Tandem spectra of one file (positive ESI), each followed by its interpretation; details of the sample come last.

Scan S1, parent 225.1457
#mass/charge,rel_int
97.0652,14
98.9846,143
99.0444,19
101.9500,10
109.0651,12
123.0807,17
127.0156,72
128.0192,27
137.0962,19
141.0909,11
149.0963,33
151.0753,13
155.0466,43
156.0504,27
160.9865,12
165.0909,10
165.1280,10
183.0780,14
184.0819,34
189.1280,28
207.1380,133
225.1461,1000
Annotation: By mass alone: 149.0963 C10H13O+. No confident formula. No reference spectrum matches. Retention time: 319 s.

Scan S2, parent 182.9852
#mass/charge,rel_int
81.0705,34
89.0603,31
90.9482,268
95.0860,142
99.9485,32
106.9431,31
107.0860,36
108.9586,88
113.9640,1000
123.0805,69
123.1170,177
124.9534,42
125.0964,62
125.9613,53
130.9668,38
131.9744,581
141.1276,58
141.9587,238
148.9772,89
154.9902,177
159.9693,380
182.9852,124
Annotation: Reads as inorganic or metal-containing ion. This scan alone may not settle the call. Retention time: 296 s.

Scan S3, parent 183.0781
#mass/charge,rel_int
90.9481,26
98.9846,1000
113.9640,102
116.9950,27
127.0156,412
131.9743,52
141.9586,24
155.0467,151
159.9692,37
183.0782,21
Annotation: [M+H]+ of C6H15O4P; probably Triethyl phosphate, CCOP(=O)(OCC)OCC or a near isomer. Retention time: 322 s.
Peaks: 98.9846 = H4O4P+ loss of C6H12 | 127.0156 = C2H8O4P+ loss of C4H8 | 155.0467 = C4H12O4P+ loss of C2H4 | 183.0782 = C6H16O4P+ (precursor)
Candidates for C6H15O4P [M+H]+, with the chance of each: Triethyl phosphate, CCOP(=O)(OCC)OCC, p=49% | none of these, p=51%

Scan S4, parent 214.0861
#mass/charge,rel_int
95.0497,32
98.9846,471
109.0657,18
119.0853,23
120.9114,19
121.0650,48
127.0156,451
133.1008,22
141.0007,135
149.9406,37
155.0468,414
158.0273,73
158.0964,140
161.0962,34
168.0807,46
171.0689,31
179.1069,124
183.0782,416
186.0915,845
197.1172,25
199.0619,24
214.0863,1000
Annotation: Composition C13H12NO2+; not identified further. This scan alone may not settle the call. Retention time: 319 s.

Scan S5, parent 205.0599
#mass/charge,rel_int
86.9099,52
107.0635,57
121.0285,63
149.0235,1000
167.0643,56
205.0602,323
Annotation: Composition C6H15NaO4P+; not identified further. This ion alone may not settle the call. Retention time: 319 s.

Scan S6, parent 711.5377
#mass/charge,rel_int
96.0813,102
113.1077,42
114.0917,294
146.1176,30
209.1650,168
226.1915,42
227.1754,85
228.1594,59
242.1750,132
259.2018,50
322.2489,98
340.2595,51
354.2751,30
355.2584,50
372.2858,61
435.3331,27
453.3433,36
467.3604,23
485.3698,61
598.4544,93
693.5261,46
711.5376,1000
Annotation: C37H71N6O7+; most likely C37H70N6O7 as [M+H]+. No structure assigned. Retention time: 317 s.
Peaks: 96.0813 = C6H10N+ | 113.1077 = C6H13N2+ | 114.0917 = C6H12NO+ | 146.1176 = C7H16NO2+ | 209.1650 = C12H21N2O+ | 226.1915 = C12H24N3O+ | 227.1754 = C12H23N2O2+ | 228.1594 = C12H22NO3+ | 242.1750 = C13H24NO3+ | 259.2018 = C13H27N2O3+ | 322.2489 = C18H32N3O2+ | 340.2595 = C18H34N3O3+ | 354.2751 = C19H36N3O3+ | 355.2584 = C17H33N5O3+• | 372.2858 = C19H38N3O4+ | 453.3433 = C24H45N4O4+ | 467.3604 = C25H47N4O4+ | 485.3698 = C25H49N4O5+ | 598.4544 = C31H60N5O6+ | 711.5376 = C37H71N6O7+ (precursor)
Candidates for C37H70N6O7 [M+H]+, with the chance of each: COC(=O)CCCCCNC(=O)CCCCCNC(=O)CCCCCNC(=O)CCCCCNC(=O)CCCCCNC(=O)CCCCCN (in silico), p=17% | none of these, p=83%

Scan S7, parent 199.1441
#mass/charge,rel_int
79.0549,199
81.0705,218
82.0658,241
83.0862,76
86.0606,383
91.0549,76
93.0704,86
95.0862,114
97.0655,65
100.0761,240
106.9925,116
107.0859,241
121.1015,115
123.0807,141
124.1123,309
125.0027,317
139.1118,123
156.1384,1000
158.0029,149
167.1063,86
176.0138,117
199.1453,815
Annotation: C10H19N2O2+; most likely C10H18N2O2 as [M+H]+. No structure assigned. Retention time: 322 s.
Peaks: 79.0549 = C6H7+ | 81.0705 = C6H9+ | 82.0658 = C5H8N+ | 83.0862 = C6H11+ | 86.0606 = C4H8NO+ | 91.0549 = C7H7+ | 93.0704 = C7H9+ | 95.0862 = C7H11+ | 97.0655 = C6H9O+ | 100.0761 = C5H10NO+ loss of C5H9NO | 107.0859 = C8H11+ loss of C2H8N2O2 | 121.1015 = C9H13+ loss of CH6N2O2 | 123.0807 = C8H11O+ loss of C2H8N2O | 124.1123 = C8H14N+ loss of C2H5NO2 | 139.1118 = C9H15O+ loss of CH4N2O | 156.1384 = C9H18NO+ loss of HNCO | 199.1453 = C10H19N2O2+ (precursor)

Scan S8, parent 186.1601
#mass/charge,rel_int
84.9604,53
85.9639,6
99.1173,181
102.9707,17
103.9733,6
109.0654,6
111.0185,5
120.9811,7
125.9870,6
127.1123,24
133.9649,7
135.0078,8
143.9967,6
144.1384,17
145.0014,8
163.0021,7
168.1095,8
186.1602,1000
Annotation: By mass alone: 144.1384 C8H18NO+, 127.1123 C8H15O+, 99.1173 C7H15+. Ranked ion formulas (unconfirmed): C9H20N3O+ (35% of fragment height). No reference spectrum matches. Retention time: 333 s.

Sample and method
Source given for the study: environmental samples
Mass spectrometer: Q Exactive
Preparation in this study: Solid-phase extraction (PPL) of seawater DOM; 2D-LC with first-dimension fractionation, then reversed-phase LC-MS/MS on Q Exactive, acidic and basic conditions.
Sample: material: seawater dissolved organic matter; setting: surface seawater, pier; method: acidic mobile phase
Data set: 2D-DOM I
